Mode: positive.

Scan(Title="F1", SelectedIonMz=231.1683, peakList=[(69.069, 9.2, "C5H9+"), (70.064, 15.9, "C4H8N+"), (72.079, 19.0, "C4H10N+"), (74.059, 22.9, "C3H8NO+"), (84.079, 11.2, "C5H10N+"), (86.095, 100.0, "C5H12N+"), (116.068, 15.9), (130.084, 5.7, "C6H12NO2+"), (132.099, 8.8), (215.093, 9.6)])
Annotation: [M+H]+ of C11H22N2O3; a weak lead is H-Ile-Val-OH, CCC(C)C(N)C(=O)NC(C(=O)O)C(C)C or something close to it. Class: Carboxylic acids and derivatives. RT 38 s.
Possible structures for C11H22N2O3 [M+H]+ (probability): H-Ile-Val-OH, CCC(C)C(N)C(=O)NC(C(=O)O)C(C)C (0.11); Leucylvaline, CC(C)CC(N)C(=O)NC(C(=O)O)C(C)C (0.09); none of these (0.80)

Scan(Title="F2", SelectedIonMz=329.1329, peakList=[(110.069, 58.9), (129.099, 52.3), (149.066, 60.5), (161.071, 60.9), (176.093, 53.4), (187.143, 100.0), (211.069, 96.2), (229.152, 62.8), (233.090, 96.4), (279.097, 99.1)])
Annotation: Probably not a sample metabolite as such: calcium adduct ion, CaC10H27NO8+. RT 94 s.

Scan(Title="F3", SelectedIonMz=265.1526, peakList=[(72.080, 12.1, "C4H10N+"), (84.080, 5.5, "C5H10N+"), (86.095, 4.8, "C5H12N+"), (103.051, 9.8), (104.052, 5.0), (116.068, 5.2), (120.078, 100.0), (121.081, 9.8), (122.069, 13.8), (134.094, 6.3)])
Annotation: Ion C14H21N2O3+, likely [M+H]+ of C14H20N2O3; structure open. A better scan would help confirm this. RT 110 s.
Possible structures for C14H20N2O3 [M+H]+ (probability): CC(C)NCC(=O)NC(Cc1ccccc1)C(=O)O (0.07); Valylphenylalanine, CC(C)C(N)C(=O)NC(Cc1ccccc1)C(=O)O (0.04); none of these (0.89)

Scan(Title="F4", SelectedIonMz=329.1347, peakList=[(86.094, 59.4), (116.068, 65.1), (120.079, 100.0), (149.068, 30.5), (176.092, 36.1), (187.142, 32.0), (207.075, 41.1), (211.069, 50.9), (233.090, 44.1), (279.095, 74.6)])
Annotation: Probably not a sample metabolite as such: calcium adduct ion, CaC10H27NO8+. RT 118 s.

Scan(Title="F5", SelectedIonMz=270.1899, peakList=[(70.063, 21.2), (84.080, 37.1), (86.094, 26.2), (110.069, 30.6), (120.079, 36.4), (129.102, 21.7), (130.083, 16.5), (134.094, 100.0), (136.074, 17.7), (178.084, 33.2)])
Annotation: Low-mass fragments fit 129.102 C6H13N2O+. RT 119 s.

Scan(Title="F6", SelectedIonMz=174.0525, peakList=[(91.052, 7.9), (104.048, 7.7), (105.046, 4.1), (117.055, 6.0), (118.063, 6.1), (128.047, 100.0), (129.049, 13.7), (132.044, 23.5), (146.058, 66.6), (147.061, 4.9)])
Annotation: Losses from the precursor: CO to 146.058, CH2O2 to 128.047. Low-mass fragments fit 118.063 C8H8N+, 104.048 C7H6N+. RT 145 s.

Scan(Title="F7", SelectedIonMz=342.2370, peakList=[(84.079, 18.4, "C5H10N+"), (86.095, 100.0, "C5H12N+"), (110.069, 15.2), (116.069, 68.0, "C5H10NO2+"), (120.079, 17.1), (129.100, 29.3, "C6H13N2O+"), (199.178, 30.6, "C11H23N2O+"), (229.153, 17.3, "C11H21N2O3+"), (265.085, 16.1), (297.110, 16.0)])
Annotation: Ion C17H32N3O4+, likely [M+H]+ of C17H31N3O4; structure open. A better scan would help confirm this. RT 157 s.

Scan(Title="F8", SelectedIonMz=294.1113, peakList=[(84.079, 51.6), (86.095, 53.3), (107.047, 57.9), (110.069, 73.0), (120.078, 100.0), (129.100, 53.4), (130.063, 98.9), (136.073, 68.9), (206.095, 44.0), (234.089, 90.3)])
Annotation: The ion is C18H16NO3+. Another ion of the same compound would help confirm this. RT 165 s.

Scan(Title="F9", SelectedIonMz=608.3849, peakList=[(86.095, 26.6), (89.058, 62.5, "C4H9O2+"), (120.078, 25.2), (133.083, 100.0, "C6H13O3+"), (136.073, 30.7), (164.068, 21.7, "C9H10NO2+"), (177.110, 35.0, "C8H17O4+"), (180.100, 46.1, "C10H14NO2+"), (182.079, 23.1, "C9H12NO3+"), (591.357, 19.5)])
Annotation: Ion formula probably C26H58NO14+. RT 188 s.

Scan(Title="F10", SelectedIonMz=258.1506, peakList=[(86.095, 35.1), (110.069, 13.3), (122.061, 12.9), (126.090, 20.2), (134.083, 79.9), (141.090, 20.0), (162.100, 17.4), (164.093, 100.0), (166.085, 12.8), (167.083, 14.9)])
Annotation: Low-mass fragments fit 86.095 C5H12N+. Possible markers: 86.095 (leucine or isoleucine immonium). RT 192 s.

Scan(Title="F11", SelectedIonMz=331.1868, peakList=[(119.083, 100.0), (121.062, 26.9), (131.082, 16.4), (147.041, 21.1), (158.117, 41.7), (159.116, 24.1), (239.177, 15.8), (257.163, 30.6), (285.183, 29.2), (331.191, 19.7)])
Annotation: Ion formula probably C18H28NaO4+. RT 223 s.

Scan(Title="F12", SelectedIonMz=278.1737, peakList=[(86.095, 76.4, "C5H12N+"), (112.073, 84.5, "C6H10NO+"), (123.042, 50.5, "C7H7O2+"), (131.047, 60.2, "C9H7O+"), (147.079, 21.2, "C10H11O+"), (149.057, 98.1, "C9H9O2+"), (150.061, 15.7), (168.136, 77.0, "C10H18NO+"), (193.084, 22.9, "C11H13O3+ (loss of C5H11N)"), (278.174, 100.0, "C16H24NO3+ precursor")])
Annotation: [M+H]+ of C16H23NO3, probably O=C(CCCCc1ccc(O)c(O)c1)N1CCCCC1. Class: Piperidines. RT 229 s.
Possible structures for C16H23NO3 [M+H]+ (probability): O=C(CCCCc1ccc(O)c(O)c1)N1CCCCC1 (0.75); none of these (0.25)

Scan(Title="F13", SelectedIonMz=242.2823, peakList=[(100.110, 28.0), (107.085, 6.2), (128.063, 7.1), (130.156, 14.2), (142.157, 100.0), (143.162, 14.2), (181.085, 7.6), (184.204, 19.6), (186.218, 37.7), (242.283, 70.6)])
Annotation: Losses from the precursor: C4H8 to 186.218. Low-mass fragments fit 142.157 C9H20N+. RT 252 s.

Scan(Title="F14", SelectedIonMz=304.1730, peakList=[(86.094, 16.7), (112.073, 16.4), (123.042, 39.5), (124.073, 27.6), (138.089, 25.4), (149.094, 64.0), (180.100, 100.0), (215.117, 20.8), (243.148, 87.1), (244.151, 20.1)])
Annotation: Ion formula probably C14H26NO6+. This spectrum alone may not be enough to confirm it. RT 262 s.

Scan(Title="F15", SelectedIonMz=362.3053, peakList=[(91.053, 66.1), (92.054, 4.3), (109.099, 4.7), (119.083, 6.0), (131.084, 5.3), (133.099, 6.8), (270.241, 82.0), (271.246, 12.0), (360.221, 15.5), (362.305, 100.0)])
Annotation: Tentative formulas, best first: C23H40NO2+ (66% of fragment height). The first would be C23H39NO2 as [M+H]+. If C23H40NO2+: fragments: 270.241 C16H32NO2+, 133.099 C10H13+, 131.084 C10H11+, 119.083 C9H11+, 91.053 C7H7+. RT 270 s.

Scan(Title="F16", SelectedIonMz=452.2539, peakList=[(130.063, 4.2, "C9H8N+"), (160.074, 100.0, "C10H10NO+"), (161.078, 11.7), (168.099, 6.7), (180.100, 11.8, "C10H14NO2+"), (325.154, 10.7, "C24H21O+"), (381.315, 4.9)])
Annotation: Ion formula probably C26H34N3O4+. RT 270 s.

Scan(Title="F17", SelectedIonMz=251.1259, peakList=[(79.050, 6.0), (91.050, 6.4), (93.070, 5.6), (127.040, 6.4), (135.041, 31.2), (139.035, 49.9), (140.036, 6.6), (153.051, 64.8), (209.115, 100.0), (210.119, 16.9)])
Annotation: The ion is C14H19O4+. Possibly formed in the source. Much of the strong signal is not assigned to this ion. RT 282 s.

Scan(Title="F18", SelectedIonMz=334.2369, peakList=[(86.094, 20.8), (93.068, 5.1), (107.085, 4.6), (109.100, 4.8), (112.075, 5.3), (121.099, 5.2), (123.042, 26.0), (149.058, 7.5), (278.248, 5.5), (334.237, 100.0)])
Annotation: Low-mass fragments fit 109.100 C8H13+, 107.085 C8H11+, 93.068 C7H9+. RT 293 s.

Scan(Title="F19", SelectedIonMz=321.2779, peakList=[(79.052, 41.0, "C6H7+"), (81.068, 87.8, "C6H9+"), (93.068, 62.7, "C7H9+"), (95.084, 100.0, "C7H11+"), (107.084, 49.2, "C8H11+"), (109.098, 76.1), (121.099, 96.1), (133.099, 61.8, "C10H13+"), (135.113, 64.1), (147.114, 42.5)])
Annotation: Tentatively the lipid FA 21:3 (C21H36O2, [M+H]+). RT 302 s.

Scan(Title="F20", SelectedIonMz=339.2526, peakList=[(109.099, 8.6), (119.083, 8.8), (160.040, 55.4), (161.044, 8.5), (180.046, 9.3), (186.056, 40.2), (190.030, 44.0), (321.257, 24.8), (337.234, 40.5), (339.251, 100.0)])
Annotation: Ion formula probably C20H35O4+. A better scan would help confirm this. Much of the strong signal is not assigned to this ion. RT 315 s.

Scan(Title="F21", SelectedIonMz=255.2306, peakList=[(69.069, 52.2, "C5H9+"), (81.068, 60.9, "C6H9+"), (83.084, 96.2, "C6H11+"), (93.068, 95.7, "C7H9+"), (95.084, 75.2, "C7H11+"), (97.063, 68.5, "C6H9O+"), (97.099, 61.2, "C7H13+"), (107.083, 100.0), (121.099, 87.7, "C9H13+"), (135.115, 85.9, "C10H15+")])
Annotation: The ion is C16H31O2+. Class: Fatty Acyls. RT 327 s.

Scan(Title="F22", SelectedIonMz=271.2256, peakList=[(79.052, 22.7, "C6H7+"), (81.068, 49.0, "C6H9+"), (85.099, 47.6, "C6H13+"), (93.068, 29.0, "C7H9+"), (95.083, 100.0), (107.084, 54.4, "C8H11+"), (109.099, 34.7), (113.094, 42.5, "C7H13O+"), (119.083, 27.3, "C9H11+"), (147.113, 22.9)])
Annotation: Ion C16H31O3+, likely [M+H]+ of C16H30O3; structure open. RT 336 s.
Possible structures for C16H30O3 [M+H]+ (probability): 10-keto palmitic acid, CCCCCCC(=O)CCCCCCCCC(=O)O (0.24); 8-Oxohexadecanoic acid, CCCCCCCCC(=O)CCCCCCC(=O)O (0.04); none of these (0.72)

Scan(Title="F23", SelectedIonMz=319.2233, peakList=[(81.032, 7.9, "C5H5O+"), (93.068, 9.1, "C7H9+"), (95.082, 14.7), (107.082, 11.3), (109.099, 6.9, "C8H13+"), (113.058, 7.1, "C6H9O2+"), (131.083, 7.9), (133.097, 7.4), (151.109, 7.5, "C8H16NaO+"), (319.223, 100.0, "C18H32NaO3+ precursor")])
Annotation: Ion formula probably C18H32NaO3+. RT 353 s.

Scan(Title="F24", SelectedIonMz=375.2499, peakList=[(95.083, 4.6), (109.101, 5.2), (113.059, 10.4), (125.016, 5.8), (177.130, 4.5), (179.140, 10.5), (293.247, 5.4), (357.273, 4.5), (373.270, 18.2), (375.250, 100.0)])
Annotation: Low-mass fragments fit 113.059 C6H9O2+, 109.101 C8H13+. RT 386 s.

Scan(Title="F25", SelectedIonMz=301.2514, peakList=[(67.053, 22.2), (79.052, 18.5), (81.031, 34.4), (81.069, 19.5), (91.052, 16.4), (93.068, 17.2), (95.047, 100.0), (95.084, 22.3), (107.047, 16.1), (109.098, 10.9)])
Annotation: Ion formula probably C21H33O+. This spectrum alone may not be enough to confirm it. Much of the strong signal is not assigned to this ion. RT 391 s.

Scan(Title="F26", SelectedIonMz=321.2780, peakList=[(81.069, 49.8, "C6H9+"), (87.043, 26.4, "C4H7O2+"), (91.051, 31.8), (93.068, 37.8, "C7H9+"), (95.047, 36.8), (95.083, 53.0, "C7H11+"), (107.084, 23.4, "C8H11+"), (109.099, 22.3), (113.057, 100.0), (133.099, 23.2)])
Annotation: Ion C21H37O2+, likely [M+H]+ of C21H36O2; structure open. RT 397 s.

Scan(Title="F27", SelectedIonMz=365.3050, peakList=[(79.052, 51.2, "C6H7+"), (81.068, 67.4, "C6H9+"), (93.068, 65.3, "C7H9+"), (95.083, 100.0), (107.083, 60.4, "C8H11+"), (109.099, 49.3, "C8H13+"), (121.100, 64.7, "C9H13+"), (133.099, 38.1), (135.115, 73.4, "C10H15+"), (296.331, 35.9)])
Annotation: The ion is C23H41O3+. RT 399 s.

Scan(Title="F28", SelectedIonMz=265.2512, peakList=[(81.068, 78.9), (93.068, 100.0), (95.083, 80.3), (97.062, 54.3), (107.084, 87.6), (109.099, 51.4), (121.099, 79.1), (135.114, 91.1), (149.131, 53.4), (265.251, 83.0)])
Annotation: Low-mass fragments fit 149.131 C11H17+. RT 404 s.

Scan(Title="F29", SelectedIonMz=682.4489, peakList=[(95.084, 35.8, "C7H11+"), (109.099, 51.5, "C8H13+"), (138.053, 53.8, "C7H8NO2+"), (189.162, 77.1, "C14H21+"), (201.161, 31.5, "C15H21+"), (203.178, 88.2, "C15H23+"), (405.351, 100.0, "C23H49O5+"), (406.353, 34.7), (423.363, 52.1), (527.390, 79.9, "C33H53NO4+•")])
Annotation: [M+H]+ of C44H59NO5; a weak lead is 7-Epizucchini factor A, CC1(COC(=O)c2ccccc2)CCC2(C)CCC3(C)C4=C(CCC3(C)C2C1)C1(C)CCC(OC(=O)c2ccc(N)cc2)C(C)(C)C1CC4O or something close to it. RT 442 s.
Possible structures for C44H59NO5 [M+H]+ (probability): 7-Epizucchini factor A, CC1(COC(=O)c2ccccc2)CCC2(C)CCC3(C)C4=C(CCC3(C)C2C1)C1(C)CCC(OC(=O)c2ccc(N)cc2)C(C)(C)C1CC4O (0.42); none of these (0.58)

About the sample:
Sample origin: Homo sapiens
Acquired on: maXis
Study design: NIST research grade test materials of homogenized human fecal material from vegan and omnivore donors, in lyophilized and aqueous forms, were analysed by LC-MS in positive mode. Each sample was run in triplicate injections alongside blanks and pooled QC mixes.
This injection: material: homogenized human fecal material; method: positive polarity, maXis Q-TOF
Title: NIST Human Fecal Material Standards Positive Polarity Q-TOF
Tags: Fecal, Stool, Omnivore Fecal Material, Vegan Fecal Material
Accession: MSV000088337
